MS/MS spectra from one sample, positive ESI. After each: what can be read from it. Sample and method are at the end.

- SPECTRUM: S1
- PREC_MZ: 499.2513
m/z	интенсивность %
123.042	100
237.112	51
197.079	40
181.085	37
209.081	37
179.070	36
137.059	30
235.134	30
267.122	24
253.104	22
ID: Formula candidates: C23H40NaO10+ (score 0.18, explains 100%). RT = 569 s

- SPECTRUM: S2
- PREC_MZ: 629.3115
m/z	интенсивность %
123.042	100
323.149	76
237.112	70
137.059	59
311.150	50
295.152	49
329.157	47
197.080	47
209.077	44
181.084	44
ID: Not annotated. RT = 618 s

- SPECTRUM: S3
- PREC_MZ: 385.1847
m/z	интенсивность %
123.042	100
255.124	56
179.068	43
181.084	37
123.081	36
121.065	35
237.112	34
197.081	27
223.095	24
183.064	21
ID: Probably not a sample metabolite as such: calcium adduct ion, CaC17H33N2O3S+. Confidence 0.59. RT = 621 s

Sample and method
Source given for the study: food metagenome
Acquired on: maXis
Method: C18 reverse phase UHPLC, ESI positive, Bruker maXis impact HD
Study: GFOP - Food - Beverage - Data set 1
Keywords: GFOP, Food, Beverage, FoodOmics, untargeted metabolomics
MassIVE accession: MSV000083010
